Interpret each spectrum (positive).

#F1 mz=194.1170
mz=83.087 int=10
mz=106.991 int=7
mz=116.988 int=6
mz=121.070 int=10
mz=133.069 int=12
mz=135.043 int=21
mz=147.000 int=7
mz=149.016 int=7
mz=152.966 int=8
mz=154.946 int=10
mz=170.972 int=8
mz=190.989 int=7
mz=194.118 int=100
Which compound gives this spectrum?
Mass differences fit C3H9N to 135.043. Best ion formula, uncertain: C11H16NO2+. tR 93 s.

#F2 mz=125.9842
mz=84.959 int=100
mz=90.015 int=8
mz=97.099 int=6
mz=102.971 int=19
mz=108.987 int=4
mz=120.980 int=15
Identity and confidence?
Likely calcium adduct ion: CaC3H4NO2+. tR 108 s.

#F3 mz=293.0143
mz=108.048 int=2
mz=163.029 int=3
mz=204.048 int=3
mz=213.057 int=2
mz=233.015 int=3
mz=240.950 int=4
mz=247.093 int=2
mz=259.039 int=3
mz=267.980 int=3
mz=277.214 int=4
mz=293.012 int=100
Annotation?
Best ion formula, uncertain: C9H10N4NaO2S2+. This scan alone may not settle the call. tR 133 s.

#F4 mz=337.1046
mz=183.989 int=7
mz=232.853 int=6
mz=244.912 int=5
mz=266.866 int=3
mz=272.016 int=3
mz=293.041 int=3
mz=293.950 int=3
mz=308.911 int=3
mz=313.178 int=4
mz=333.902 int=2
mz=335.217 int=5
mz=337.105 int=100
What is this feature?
Best ion formula, uncertain: C18H18NaO5+. Another ion of the same compound would help confirm this. tR 143 s.

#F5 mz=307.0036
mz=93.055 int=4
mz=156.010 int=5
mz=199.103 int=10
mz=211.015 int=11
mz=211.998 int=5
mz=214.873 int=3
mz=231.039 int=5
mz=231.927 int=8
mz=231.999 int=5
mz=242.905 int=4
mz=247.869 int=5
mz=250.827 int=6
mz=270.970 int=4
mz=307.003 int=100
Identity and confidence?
The ion is C10H9ClN4NaO2S+. Another ion of the same compound would help confirm this. tR 152 s.

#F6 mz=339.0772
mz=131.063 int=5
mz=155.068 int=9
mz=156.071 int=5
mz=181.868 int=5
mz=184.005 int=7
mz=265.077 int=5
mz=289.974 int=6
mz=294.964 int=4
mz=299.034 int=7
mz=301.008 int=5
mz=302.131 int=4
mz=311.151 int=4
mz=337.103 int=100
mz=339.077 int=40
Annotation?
Best ion formula, uncertain: C13H15N4O5S+. This scan alone may not settle the call. Much of the strong signal is not assigned to this ion. tR 194 s.

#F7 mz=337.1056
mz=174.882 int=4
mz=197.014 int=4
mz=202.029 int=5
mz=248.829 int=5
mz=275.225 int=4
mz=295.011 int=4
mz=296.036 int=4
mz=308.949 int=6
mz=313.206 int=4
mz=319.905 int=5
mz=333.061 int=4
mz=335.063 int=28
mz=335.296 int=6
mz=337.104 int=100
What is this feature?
The ion is C18H18NaO5+. Another ion of the same compound would help confirm this. tR 196 s.

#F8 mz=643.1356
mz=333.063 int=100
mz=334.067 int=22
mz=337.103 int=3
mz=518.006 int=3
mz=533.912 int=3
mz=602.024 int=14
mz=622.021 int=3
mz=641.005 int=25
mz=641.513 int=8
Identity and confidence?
Best ion formula, uncertain: C24H28N8NaO8S2+. tR 198 s.

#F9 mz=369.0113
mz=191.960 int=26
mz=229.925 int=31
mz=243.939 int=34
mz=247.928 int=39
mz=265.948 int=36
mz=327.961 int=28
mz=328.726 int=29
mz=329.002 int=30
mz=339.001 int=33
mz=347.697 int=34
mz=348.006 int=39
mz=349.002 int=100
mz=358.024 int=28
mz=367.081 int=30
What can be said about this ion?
Mass differences fit CH2O to 339.001. tR 207 s.

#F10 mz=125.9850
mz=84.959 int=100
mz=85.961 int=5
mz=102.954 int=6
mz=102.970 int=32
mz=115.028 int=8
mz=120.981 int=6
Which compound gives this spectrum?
Likely calcium adduct ion: CaC3H4NO2+. tR 208 s.

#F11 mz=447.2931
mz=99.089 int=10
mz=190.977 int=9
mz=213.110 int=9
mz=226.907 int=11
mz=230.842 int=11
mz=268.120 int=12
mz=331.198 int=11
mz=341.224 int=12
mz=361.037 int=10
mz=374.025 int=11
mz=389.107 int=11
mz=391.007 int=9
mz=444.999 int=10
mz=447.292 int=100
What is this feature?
The ion is C21H44NaO8+. Another ion of the same compound would help confirm this. tR 233 s.

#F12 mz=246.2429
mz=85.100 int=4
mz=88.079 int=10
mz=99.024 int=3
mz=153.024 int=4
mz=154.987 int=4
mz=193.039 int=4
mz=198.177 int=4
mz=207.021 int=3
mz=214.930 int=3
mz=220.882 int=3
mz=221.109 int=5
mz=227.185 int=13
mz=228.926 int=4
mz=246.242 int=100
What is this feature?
Best ion formula, uncertain: C14H32NO2+. tR 238 s.

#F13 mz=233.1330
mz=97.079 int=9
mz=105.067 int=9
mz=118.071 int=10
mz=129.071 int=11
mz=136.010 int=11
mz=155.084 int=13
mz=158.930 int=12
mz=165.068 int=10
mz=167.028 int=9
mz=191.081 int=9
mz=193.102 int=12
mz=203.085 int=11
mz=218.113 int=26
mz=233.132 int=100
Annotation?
The ion is C18H17+. This scan alone may not settle the call. tR 238 s.

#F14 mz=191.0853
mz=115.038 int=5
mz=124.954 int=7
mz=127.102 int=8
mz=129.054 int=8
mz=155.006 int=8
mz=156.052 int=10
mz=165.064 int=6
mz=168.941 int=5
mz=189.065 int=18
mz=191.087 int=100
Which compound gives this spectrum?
Best ion formula, uncertain: C15H11+. May be an in-source fragment. tR 241 s.

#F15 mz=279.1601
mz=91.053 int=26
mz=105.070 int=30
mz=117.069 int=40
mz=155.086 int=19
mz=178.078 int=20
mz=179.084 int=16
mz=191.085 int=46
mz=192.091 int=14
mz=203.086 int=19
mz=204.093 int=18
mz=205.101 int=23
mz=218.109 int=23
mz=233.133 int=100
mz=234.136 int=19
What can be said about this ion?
Unassigned. tR 245 s.

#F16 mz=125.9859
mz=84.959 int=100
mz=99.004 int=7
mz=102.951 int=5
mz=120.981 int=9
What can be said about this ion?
Reads as inorganic or metal-containing ion. tR 250 s.

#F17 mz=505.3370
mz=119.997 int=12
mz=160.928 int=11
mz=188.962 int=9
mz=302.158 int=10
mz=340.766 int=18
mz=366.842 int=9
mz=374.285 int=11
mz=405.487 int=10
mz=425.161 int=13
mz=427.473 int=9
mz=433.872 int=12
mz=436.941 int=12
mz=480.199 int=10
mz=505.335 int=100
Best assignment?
Best ion formula, uncertain: C24H50NaO9+. Another ion of the same compound would help confirm this. tR 253 s.

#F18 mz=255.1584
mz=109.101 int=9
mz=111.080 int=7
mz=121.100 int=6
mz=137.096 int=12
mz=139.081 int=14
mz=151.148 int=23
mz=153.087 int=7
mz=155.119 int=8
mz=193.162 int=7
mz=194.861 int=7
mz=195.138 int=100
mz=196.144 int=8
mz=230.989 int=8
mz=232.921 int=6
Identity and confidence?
Mass differences fit C2H4O2 to 195.138. The ion is C12H24NaO4+. This scan alone may not settle the call. tR 260 s.

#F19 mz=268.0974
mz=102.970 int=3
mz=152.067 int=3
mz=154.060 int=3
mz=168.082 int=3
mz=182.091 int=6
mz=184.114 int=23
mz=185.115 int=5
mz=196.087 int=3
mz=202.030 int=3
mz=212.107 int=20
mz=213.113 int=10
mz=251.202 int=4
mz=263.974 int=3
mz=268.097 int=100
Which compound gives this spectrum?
Best ion formula, uncertain: C16H14NO3+. This scan alone may not settle the call. tR 269 s.

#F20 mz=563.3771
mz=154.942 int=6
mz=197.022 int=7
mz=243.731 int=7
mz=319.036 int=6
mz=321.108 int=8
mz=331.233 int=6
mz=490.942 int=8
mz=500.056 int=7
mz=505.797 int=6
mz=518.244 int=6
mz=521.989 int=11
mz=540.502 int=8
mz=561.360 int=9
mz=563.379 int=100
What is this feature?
Best ion formula, uncertain: C27H56NaO10+. Another ion of the same compound would help confirm this. tR 272 s.

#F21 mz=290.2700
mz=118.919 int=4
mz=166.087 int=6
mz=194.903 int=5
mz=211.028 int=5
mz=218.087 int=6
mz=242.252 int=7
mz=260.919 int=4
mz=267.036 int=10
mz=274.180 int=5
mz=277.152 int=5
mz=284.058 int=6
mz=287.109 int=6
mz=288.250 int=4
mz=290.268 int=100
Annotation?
Best ion formula, uncertain: C16H36NO3+. This scan alone may not settle the call. tR 282 s.

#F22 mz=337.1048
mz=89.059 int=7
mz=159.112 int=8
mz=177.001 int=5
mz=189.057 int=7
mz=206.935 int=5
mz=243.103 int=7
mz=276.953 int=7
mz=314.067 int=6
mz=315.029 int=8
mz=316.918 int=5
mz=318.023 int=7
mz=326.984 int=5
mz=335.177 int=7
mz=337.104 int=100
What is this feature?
The ion is C18H18NaO5+. Another ion of the same compound would help confirm this. tR 283 s.

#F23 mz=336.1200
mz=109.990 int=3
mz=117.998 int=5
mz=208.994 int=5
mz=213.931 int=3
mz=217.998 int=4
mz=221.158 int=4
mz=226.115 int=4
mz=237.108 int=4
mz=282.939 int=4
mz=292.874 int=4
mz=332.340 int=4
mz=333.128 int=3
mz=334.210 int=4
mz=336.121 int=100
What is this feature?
The ion is C18H19NNaO4+. Another ion of the same compound would help confirm this. tR 289 s.

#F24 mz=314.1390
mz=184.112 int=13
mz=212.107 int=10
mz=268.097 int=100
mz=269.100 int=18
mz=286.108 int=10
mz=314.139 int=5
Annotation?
Mass differences fit C2H4 to 286.108, C2H6O to 268.097. Fragments: 268.097 C16H14NO3+, 184.112 C13H14N+. Likely Coumarin 314, CCOC(=O)c1cc2cc3c4c(c2oc1=O)CCCN4CCC3 (C18H19NO4, [M+H]+). tR 292 s.
Candidates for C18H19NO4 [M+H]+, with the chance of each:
- Coumarin 314, CCOC(=O)c1cc2cc3c4c(c2oc1=O)CCCN4CCC3 89%
- something else 11%

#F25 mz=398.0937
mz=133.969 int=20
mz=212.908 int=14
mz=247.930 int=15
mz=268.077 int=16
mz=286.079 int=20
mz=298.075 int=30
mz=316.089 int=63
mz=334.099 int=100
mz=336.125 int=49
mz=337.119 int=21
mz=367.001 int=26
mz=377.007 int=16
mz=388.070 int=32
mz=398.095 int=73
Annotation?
Not annotated. tR 294 s.

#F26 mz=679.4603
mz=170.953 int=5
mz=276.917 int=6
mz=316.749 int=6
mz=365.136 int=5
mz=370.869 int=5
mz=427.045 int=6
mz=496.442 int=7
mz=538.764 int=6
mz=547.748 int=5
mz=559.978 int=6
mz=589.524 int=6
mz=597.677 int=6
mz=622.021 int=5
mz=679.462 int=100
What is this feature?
Best ion formula, uncertain: C33H68NaO12+. Another ion of the same compound would help confirm this. tR 307 s.

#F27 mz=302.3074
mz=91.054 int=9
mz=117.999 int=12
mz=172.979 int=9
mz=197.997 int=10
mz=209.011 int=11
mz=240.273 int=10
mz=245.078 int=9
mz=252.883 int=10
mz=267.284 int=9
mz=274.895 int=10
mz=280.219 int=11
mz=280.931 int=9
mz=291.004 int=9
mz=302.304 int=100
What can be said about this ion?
Best ion formula, uncertain: C18H40NO2+. This scan alone may not settle the call. tR 312 s.

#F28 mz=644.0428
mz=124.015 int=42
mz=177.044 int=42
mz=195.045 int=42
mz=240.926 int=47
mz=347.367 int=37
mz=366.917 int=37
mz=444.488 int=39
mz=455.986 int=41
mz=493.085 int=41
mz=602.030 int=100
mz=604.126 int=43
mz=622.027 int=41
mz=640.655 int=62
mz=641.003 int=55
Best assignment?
Mass differences fit C2H2O to 602.030. tR 312 s.

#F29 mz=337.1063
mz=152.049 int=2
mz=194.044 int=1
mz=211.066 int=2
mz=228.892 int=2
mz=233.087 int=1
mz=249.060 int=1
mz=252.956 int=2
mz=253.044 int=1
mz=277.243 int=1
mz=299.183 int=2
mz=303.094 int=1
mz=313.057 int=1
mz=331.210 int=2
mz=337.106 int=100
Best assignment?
Best ion formula, uncertain: C20H17O5+. This scan alone may not settle the call. tR 314 s.

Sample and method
Instrument: impact
Sample: method: C18 reverse phase, ESI positive, Maxis Impact HD; run type: standard
Data set: Malawi Legume Study
Repository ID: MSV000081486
